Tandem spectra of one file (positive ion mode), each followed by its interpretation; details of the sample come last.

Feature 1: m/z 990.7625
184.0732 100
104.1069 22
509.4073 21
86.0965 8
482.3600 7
Small ions: 104.1069 C5H14NO+, 86.0965 C5H12N+. Observed at 301 s.

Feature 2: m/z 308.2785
89.0597 100
151.0965 65 C6H15O4+
133.0858 30
291.2529 30 C16H35O4+
85.1013 27 C6H13+
107.0703 6 C4H11O3+
Tentatively 2-[2-(2-decoxyethoxy)ethoxy]ethanol, CCCCCCCCCCOCCOCCOCCO or a related isomer (C16H34O4, [M+NH4]+). Likely class: Organooxygen compounds. Observed at 301 s.
Possible structures for C16H34O4 [M+NH4]+ (probability): 0.56 2-[2-(2-decoxyethoxy)ethoxy]ethanol, CCCCCCCCCCOCCOCCOCCO | 0.11 2-[2-[2-(8-methylnonoxy)ethoxy]ethoxy]ethanol, CC(C)CCCCCCCOCCOCCOCCO | 0.33 other

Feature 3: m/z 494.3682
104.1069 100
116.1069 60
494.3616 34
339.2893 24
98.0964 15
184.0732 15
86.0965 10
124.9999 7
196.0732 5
Small ions: 104.1069 C5H14NO+, 98.0964 C6H12N+, 86.0965 C5H12N+. Observed at 302 s.

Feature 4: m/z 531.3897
146.9817 100 C2H5NaO4P+
348.3235 84 C21H43NNaO+
472.3168 65 C23H48NNaO5P+
531.3890 58 precursor
86.0965 36 C5H12N+
104.1069 13 C5H14NO+
Ion C26H57N2NaO5P+, likely [M+Na]+ of C26H57N2O5P; structure open. Observed at 303 s.

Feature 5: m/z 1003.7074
104.1069 100 C5H14NO+
482.3599 42
184.0733 33
522.3566 13
86.0966 9 C5H12N+
Tentative composition C48H106N2NaO13P2+. This ion alone may not settle the call. Observed at 304 s.

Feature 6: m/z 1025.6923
104.1069 100 C5H14NO+
445.2684 37
485.2638 29
504.3413 26
544.3362 23
86.0965 16 C5H12N+
146.9816 13
Tentative composition C52H103N2O13P2+. This ion alone may not settle the call. Observed at 304 s.

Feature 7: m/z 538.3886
104.1069 100 C5H14NO+
538.3862 22 precursor
184.0732 17
86.0965 11 C5H12N+
124.9998 6 C2H6O4P+
258.1102 4 C8H21NO6P+
Likely the lipid LPC 19:0 (C27H56NO7P, [M+H]+). Observed at 308 s.

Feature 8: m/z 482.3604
104.1069 100 C5H14NO+
482.3601 21 precursor
184.0732 16
86.0965 12 C5H12N+
124.9998 6 C2H6O4P+
Likely the lipid LPC O-16:0 (C24H52NO6P, [M+H]+). Observed at 309 s.

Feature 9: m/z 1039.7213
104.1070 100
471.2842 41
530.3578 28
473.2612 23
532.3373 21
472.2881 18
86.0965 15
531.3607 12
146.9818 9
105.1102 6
Small ions: 104.1070 C5H14NO+, 86.0965 C5H12N+. Observed at 310 s.

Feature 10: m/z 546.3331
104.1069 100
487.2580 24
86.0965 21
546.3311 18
A weak lead: LPC 18:1, C26H52NO7P, [M+Na]+. The selected precursor is its M+2 isotope peak. Observed at 310 s.

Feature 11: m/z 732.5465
89.0598 100 C4H9O2+
133.0858 72 C6H13O3+
177.1120 24 C8H17O4+
547.3320 18 C24H51O13+
87.0441 12 C4H7O2+
184.0733 8
131.0702 5 C6H11O3+
732.5496 4 precursor
221.1379 4 C10H21O5+
Tentatively CCCCCCCCCCCCOCCOCCOCCOCCOCCOCCOCCOCCOCCOCCOCCOCCO or a related isomer (C36H74O13, [M+NH4]+). Observed at 312 s.
Possible structures for C36H74O13 [M+NH4]+ (probability): 0.58 CCCCCCCCCCCCOCCOCCOCCOCCOCCOCCOCCOCCOCCOCCOCCOCCO | 0.03 CCCCCCCCCCCCC(O)COCCOCCOCCOCCOCCOCCOCCOCCOCCOCCOCCO | 0.39 other

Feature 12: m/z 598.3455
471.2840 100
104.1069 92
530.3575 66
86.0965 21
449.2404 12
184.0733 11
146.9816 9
Small ions: 104.1069 C5H14NO+, 86.0965 C5H12N+. Observed at 312 s.

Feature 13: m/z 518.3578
459.2844 100 C22H45NaO6P+
104.1069 88 C5H14NO+
518.3577 32 precursor
86.0965 18 C5H12N+
146.9816 8 C2H5NaO4P+
Likely the lipid LPC O-17:0 (C25H54NO6P, [M+Na]+). Observed at 314 s.

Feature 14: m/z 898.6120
89.0597 100 C4H9O2+
133.0858 66 C6H13O3+
87.0441 29 C4H7O2+
247.2058 22 C17H27O+
291.2318 21 C19H31O2+
85.1012 17 C6H13+
177.1125 16 C8H17O4+
131.0703 13 C6H11O3+
121.0648 10 C8H9O+
147.0806 8 C10H11O+
149.0961 7 C10H13O+
175.0960 7 C8H15O4+
104.1069 5
898.6036 5 precursor
163.1117 5 C11H15O+
Tentatively CCCCCCCCCc1ccc(OCCOCCOCCOCCOCCOCCOCCOCCOCCOCCOCCOCCOCCOCCOCCO)cc1 or a related isomer (C45H84O16, [M+NH4]+). Observed at 319 s.
Possible structures for C45H84O16 [M+NH4]+ (probability): 0.39 CCCCCCCCCc1ccc(OCCOCCOCCOCCOCCOCCOCCOCCOCCOCCOCCOCCOCCOCCOCCO)cc1 | 0.04 CCC(C)CCC(CC)c1ccc(OCCOCCOCCOCCOCCOCCOCCOCCOCCOCCOCCOCCOCCOCCOCCO)cc1 | 0.57 other

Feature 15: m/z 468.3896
89.0597 100
283.1750 68 C12H27O7+
133.0858 65
177.1120 20
195.1223 5 C8H19O5+
239.1488 4 C10H23O6+
Ion C24H54NO7+, likely [M+NH4]+ of C24H50O7; structure open. Likely class: Organooxygen compounds. Observed at 320 s.
Possible structures for C24H50O7 [M+NH4]+ (probability): 0.38 Hexaethylene glycol monododecyl ether, CCCCCCCCCCCCOCCOCCOCCOCCOCCOCCO | 0.05 CCCCCCCCCCC(C)OCCOCCOCCOCCOCCOCCO (in silico) | 0.57 other

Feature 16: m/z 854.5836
89.0597 100 C4H9O2+
133.0858 61 C6H13O3+
87.0441 34 C4H7O2+
291.2316 25 C19H31O2+
247.2054 23 C17H27O+
85.1012 19 C6H13+
177.1123 17 C8H17O4+
121.0648 12 C8H9O+
131.0701 11 C6H11O3+
147.0803 9 C10H11O+
175.0967 7 C8H15O4+
854.5822 7 precursor
165.0911 5 C10H13O2+
149.0959 5 C10H13O+
Tentatively CCCCCCCCCc1ccc(OCCOCCOCCOCCOCCOCCOCCOCCOCCOCCOCCOCCOCCOCCO)cc1 or a related isomer (C43H80O15, [M+NH4]+). Observed at 320 s.
Possible structures for C43H80O15 [M+NH4]+ (probability): 0.33 CCCCCCCCCc1ccc(OCCOCCOCCOCCOCCOCCOCCOCCOCCOCCOCCOCCOCCOCCO)cc1 | 0.06 CCC(C)CCC(CC)c1ccc(OCCOCCOCCOCCOCCOCCOCCOCCOCCOCCOCCOCCOCCOCCO)cc1 | 0.04 CCCCCCC(C)(C)c1ccc(OCCOCCOCCOCCOCCOCCOCCOCCOCCOCCOCCOCCOCCOCCO)cc1 | 0.57 other

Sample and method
Species: Tunicata
Mass spectrometer: 6545 Q-TOF LC/MS
Preparation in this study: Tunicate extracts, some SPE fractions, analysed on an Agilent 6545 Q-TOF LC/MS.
Method: Agilent 6545 Q-TOF LC/MS
Material: tunicate
Title: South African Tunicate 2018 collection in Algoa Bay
